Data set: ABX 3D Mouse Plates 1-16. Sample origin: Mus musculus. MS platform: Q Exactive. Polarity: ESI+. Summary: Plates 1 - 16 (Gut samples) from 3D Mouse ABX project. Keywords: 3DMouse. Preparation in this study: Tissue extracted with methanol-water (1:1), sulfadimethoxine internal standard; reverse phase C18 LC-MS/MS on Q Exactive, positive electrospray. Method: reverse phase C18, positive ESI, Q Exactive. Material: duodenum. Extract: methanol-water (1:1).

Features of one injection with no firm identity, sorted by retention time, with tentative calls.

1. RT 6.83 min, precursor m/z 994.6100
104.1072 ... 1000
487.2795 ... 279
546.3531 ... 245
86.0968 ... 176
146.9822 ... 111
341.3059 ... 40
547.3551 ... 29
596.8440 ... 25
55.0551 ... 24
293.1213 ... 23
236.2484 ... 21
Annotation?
Small ions: 104.1072 C5H14NO+, 86.0968 C5H12N+. No confident formula. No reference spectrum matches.

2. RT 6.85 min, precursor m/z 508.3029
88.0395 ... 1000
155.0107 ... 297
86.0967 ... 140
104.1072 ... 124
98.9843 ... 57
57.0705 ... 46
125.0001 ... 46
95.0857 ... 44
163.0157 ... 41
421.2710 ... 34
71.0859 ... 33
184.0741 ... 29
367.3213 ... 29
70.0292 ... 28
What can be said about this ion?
Fragment formulas: 155.0107 C3H8O5P+, 88.0395 C3H6NO2+. Ion formula probably C24H47NO8P+. Estimated probability 0.81.

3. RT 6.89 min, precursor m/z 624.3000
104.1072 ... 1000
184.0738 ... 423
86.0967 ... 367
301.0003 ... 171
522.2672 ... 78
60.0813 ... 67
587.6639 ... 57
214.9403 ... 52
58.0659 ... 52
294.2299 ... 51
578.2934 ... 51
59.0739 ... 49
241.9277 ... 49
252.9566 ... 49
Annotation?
Small ions: 104.1072 C5H14NO+, 86.0967 C5H12N+, 60.0813 C3H10N+, 58.0659 C3H8N+. No confident formula. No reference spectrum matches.

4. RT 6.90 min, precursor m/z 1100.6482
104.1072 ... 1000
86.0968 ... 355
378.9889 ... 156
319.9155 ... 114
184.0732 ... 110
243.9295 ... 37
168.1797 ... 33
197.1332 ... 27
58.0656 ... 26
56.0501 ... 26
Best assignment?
Small ions: 104.1072 C5H14NO+, 86.0968 C5H12N+. No confident formula. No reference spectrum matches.

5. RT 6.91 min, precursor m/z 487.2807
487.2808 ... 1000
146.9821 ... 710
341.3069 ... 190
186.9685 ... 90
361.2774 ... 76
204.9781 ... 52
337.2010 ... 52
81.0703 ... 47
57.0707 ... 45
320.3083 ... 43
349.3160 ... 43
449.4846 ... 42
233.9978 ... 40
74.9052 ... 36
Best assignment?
Fragment formulas: 341.3069 C21H41O3+, 146.9821 C2H5NaO4P+, 81.0703 C6H9+, 57.0707 C4H9+. Ion formula probably C23H45NaO7P+. Estimated probability 0.57.
Possible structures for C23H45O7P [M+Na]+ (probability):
  CCCCCCCCCCCCCCCCCC(=O)OCC(O)COP1(=O)OCCO1 (in silico), p=0.14
  other, p=0.86

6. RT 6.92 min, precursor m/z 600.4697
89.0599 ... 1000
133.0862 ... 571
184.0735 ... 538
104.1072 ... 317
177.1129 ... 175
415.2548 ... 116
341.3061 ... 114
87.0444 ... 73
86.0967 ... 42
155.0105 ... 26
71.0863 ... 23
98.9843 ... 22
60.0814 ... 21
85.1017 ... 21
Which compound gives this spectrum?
Small ions: 133.0862 C6H13O3+, 104.1072 C5H14NO+, 89.0599 C4H9O2+, 87.0444 C4H7O2+. No confident formula. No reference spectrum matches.

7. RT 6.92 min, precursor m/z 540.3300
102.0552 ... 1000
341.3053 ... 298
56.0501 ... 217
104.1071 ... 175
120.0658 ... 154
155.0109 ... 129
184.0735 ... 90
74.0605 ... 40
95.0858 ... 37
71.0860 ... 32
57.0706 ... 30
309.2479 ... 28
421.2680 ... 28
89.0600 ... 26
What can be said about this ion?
Main product ions: 341.3053 C21H41O3+, 102.0552 C4H8NO2+. Ion C25H51NO9P+, likely [M+H]+ of C25H50NO9P; structure open. Estimated probability 0.99.
Possible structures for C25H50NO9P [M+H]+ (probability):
  CCCCCCCCCCCCCCCCCC(=O)OCC(O)COP(=O)(O)OC(C)C(N)C(=O)O, p=0.28
  CCCCCCCCCCCCCCCCCC(=O)OCC(O)COP(=O)(O)OCC(NC)C(=O)O, p=0.09
  CCCCCCCCCCCCCCCCCC(=O)OCC(O)COP(=O)(O)OCC(N)C(=O)OC, p=0.03
  other, p=0.60

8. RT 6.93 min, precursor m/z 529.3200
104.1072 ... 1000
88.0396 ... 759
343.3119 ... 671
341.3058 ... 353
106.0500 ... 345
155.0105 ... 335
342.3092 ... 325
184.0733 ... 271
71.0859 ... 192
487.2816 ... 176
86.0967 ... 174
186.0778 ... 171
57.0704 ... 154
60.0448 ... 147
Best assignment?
Small ions: 106.0500 C3H8NO3+, 104.1072 C5H14NO+, 88.0396 C3H6NO2+, 86.0967 C5H12N+, 71.0859 C5H11+, 60.0448 C2H6NO+, 57.0704 C4H9+. No confident formula. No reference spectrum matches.

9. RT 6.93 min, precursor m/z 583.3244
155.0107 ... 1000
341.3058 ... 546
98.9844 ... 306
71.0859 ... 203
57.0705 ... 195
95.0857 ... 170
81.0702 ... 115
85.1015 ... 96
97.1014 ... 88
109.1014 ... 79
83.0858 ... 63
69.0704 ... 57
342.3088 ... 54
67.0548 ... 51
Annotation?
Fragments: 341.3058 C21H41O3+, 155.0107 C3H8O5P+, 98.9844 H4O4P+. Likely the lipid LPI 18:0 (C27H53O12P, [M+H-H2O]+). Estimated probability 0.84.

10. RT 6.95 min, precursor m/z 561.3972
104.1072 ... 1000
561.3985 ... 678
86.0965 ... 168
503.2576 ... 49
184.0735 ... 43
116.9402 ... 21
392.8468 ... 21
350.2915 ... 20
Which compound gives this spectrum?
Small ions: 104.1072 C5H14NO+, 86.0965 C5H12N+. No confident formula. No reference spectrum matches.

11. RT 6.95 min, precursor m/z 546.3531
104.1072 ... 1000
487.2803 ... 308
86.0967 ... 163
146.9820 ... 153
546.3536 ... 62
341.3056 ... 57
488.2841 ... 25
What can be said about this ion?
Precursor loses C3H9N to 487.2803. Assigned ions: 487.2803 C23H45NaO7P+, 146.9820 C2H5NaO4P+, 104.1072 C5H14NO+, 86.0967 C5H12N+. Ion C26H54NNaO7P+, likely [M+Na]+ of C26H54NO7P; structure open. Estimated probability 0.99.

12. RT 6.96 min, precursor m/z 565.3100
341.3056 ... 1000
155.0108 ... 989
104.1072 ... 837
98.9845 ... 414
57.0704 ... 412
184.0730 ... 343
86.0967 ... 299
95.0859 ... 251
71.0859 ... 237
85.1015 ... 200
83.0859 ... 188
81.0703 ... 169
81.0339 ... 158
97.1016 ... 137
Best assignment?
Small ions: 104.1072 C5H14NO+, 95.0859 C7H11+, 86.0967 C5H12N+, 85.1015 C6H13+, 83.0859 C6H11+, 81.0703 C6H9+, 71.0859 C5H11+, 57.0704 C4H9+. No confident formula. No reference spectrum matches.

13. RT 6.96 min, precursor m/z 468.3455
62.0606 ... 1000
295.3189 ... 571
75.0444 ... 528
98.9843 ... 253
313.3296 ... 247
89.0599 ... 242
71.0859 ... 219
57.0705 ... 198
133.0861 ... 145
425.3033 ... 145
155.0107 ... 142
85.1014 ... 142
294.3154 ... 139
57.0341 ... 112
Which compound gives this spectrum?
Fragment formulas: 98.9843 H4O4P+, 75.0444 C3H7O2+, 71.0859 C5H11+, 62.0606 C2H8NO+. Tentatively the lipid LPE O-18:0 (C23H50NO6P, [M+H]+). Estimated probability 0.70.

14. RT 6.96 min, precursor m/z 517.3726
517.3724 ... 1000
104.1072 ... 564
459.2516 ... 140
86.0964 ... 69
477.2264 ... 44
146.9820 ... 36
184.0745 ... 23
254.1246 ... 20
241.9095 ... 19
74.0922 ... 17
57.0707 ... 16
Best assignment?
Small ions: 104.1072 C5H14NO+, 86.0964 C5H12N+. No confident formula. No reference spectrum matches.

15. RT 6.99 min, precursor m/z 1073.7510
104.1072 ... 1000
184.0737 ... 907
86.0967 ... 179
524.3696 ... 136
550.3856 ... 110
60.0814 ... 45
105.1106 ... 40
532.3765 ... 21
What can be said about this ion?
Small ions: 104.1072 C5H14NO+, 86.0967 C5H12N+. No confident formula. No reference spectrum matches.

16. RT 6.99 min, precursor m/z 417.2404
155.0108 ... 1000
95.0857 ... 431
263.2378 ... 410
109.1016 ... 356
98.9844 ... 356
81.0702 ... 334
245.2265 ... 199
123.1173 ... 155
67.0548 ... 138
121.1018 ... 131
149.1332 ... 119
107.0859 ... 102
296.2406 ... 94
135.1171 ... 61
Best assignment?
Fragment formulas: 263.2378 C18H31O+, 155.0108 C3H8O5P+, 109.1016 C8H13+, 95.0857 C7H11+. Ion formula probably C21H38O6P+. Estimated probability 0.64.
Possible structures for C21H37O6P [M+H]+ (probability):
  CPA(18:2(9Z,12Z)/0:0), CCCCCC=CCC=CCCCCCCCC(=O)OCC1COP(=O)(O)O1, p=0.43
  other, p=0.57

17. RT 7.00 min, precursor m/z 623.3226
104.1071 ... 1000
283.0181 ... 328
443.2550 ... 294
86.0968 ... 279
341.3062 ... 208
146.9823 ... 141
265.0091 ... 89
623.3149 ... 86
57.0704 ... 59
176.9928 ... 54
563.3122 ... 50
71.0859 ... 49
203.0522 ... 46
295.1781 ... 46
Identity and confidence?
Small ions: 104.1071 C5H14NO+, 86.0968 C5H12N+, 57.0704 C4H9+. No confident formula. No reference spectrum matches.

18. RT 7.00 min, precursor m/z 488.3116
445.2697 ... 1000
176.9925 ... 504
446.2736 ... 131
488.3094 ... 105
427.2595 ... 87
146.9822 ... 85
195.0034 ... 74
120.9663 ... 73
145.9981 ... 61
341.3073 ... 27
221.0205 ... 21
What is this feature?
Fragment formulas: 445.2697 C21H43NaO6P+, 427.2595 C21H41NaO5P+, 176.9925 C3H7NaO5P+, 146.9822 C2H5NaO4P+. Likely the lipid LPE O-18:1 (C23H48NO6P, [M+Na]+). Estimated probability 0.72.

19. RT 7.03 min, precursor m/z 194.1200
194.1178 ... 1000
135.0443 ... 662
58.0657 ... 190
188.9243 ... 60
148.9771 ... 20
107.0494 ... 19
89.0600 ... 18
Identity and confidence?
Ion C11H16NO2+, likely [M+H]+ of C11H15NO2; structure open. Estimated probability 0.90.
Possible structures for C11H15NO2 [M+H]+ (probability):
  Butyl 4-aminobenzoate, CCCCOC(=O)c1ccc(N)cc1, p=0.30
  pentyl pyridine-4-carboxylate, CCCCCOC(=O)c1ccncc1, p=0.07
  other, p=0.63

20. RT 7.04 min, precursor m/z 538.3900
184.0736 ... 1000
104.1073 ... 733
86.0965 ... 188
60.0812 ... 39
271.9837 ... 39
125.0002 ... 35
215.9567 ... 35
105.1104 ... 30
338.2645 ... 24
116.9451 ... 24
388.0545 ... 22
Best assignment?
Main product ions: 184.0736 C5H15NO4P+, 104.1073 C5H14NO+, 86.0965 C5H12N+. Tentatively the lipid LPC 19:0 (C27H56NO7P, [M+H]+). Estimated probability 0.56.

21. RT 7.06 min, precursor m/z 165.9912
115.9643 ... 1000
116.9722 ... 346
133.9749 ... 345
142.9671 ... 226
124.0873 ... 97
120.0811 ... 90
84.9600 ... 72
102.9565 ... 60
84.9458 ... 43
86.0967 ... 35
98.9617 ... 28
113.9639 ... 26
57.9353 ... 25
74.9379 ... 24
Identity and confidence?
Reads as inorganic or metal-containing ion. Estimated probability 0.80.

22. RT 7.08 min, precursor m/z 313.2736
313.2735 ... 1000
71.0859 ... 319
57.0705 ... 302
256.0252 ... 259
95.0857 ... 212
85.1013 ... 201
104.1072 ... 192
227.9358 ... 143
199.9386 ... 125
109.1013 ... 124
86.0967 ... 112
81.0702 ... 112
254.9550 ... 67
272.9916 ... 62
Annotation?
Small ions: 109.1013 C8H13+, 104.1072 C5H14NO+, 95.0857 C7H11+, 86.0967 C5H12N+, 85.1013 C6H13+, 81.0702 C6H9+, 71.0859 C5H11+, 57.0705 C4H9+. No confident formula. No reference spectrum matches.

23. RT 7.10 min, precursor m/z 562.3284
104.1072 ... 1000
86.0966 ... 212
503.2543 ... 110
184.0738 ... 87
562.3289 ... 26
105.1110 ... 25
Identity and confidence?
Precursor loses C3H9N to 503.2543. Tentatively the lipid LPC 18:0 (C26H54NO7P, [M+K]+). Estimated probability 0.56.

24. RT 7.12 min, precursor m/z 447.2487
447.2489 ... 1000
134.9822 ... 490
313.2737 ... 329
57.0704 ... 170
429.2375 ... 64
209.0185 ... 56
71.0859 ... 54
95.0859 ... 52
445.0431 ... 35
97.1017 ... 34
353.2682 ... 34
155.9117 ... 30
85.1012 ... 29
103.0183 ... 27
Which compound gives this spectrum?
Precursor loses H2O to 429.2375. Peaks explained: 313.2737 C19H37O3+, 134.9822 CH5NaO4P+, 57.0704 C4H9+. Tentatively CCCCCCCCCCCCCCCC(=O)OCC(O)COP(=O)(O)OC or a related isomer (C20H41O7P, [M+Na]+). Estimated probability 0.57.
Possible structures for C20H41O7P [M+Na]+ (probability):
  CCCCCCCCCCCCCCCC(=O)OCC(O)COP(=O)(O)OC, p=0.57
  CCCCCCCCCCCCCCCC(=O)OC(CO)COP(=O)(O)OC (in silico), p=0.05
  other, p=0.38

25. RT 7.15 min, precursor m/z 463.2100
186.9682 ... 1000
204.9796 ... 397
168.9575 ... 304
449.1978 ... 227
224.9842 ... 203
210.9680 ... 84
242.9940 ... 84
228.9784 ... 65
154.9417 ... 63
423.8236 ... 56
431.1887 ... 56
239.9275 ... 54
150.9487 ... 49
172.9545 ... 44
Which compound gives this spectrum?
No confident formula. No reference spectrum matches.

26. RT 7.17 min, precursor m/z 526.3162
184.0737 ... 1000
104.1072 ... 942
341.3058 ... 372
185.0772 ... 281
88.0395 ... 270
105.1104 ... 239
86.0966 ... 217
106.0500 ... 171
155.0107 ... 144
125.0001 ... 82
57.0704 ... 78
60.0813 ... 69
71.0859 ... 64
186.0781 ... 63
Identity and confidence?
Peaks explained: 341.3058 C21H41O3+, 184.0737 C5H15NO4P+, 104.1072 C5H14NO+, 88.0395 C3H6NO2+. Tentatively the lipid LPS 18:0 (C24H48NO9P, [M+H]+). Estimated probability 0.67.

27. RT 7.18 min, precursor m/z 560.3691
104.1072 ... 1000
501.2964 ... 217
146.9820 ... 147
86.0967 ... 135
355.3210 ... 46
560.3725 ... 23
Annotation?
Precursor loses C3H9N to 501.2964. Assigned ions: 501.2964 C24H47NaO7P+, 104.1072 C5H14NO+. Tentatively the lipid LPC 19:0 (C27H56NO7P, [M+Na]+). Estimated probability 0.50.

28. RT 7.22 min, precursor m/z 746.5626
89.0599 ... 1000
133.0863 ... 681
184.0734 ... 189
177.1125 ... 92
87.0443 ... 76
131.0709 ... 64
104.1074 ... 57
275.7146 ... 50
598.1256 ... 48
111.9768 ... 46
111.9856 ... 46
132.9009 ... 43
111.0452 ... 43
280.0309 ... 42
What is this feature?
Ion formula probably C37H80NO13+. Class: Organooxygen compounds. Estimated probability 0.66.
Possible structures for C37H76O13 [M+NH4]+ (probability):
  CCCCCCCCCCCCCOCCOCCOCCOCCOCCOCCOCCOCCOCCOCCOCCOCCO, p=0.16
  CCCCCCCCCCCC(C)OCCOCCOCCOCCOCCOCCOCCOCCOCCOCCOCCOCCO (in silico), p=0.06
  other, p=0.78

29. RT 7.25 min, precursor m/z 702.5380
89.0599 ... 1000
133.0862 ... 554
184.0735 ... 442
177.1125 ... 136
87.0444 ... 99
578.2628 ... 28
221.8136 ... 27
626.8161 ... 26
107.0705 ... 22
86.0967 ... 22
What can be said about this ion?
Small ions: 133.0862 C6H13O3+, 89.0599 C4H9O2+, 87.0444 C4H7O2+. No confident formula. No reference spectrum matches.
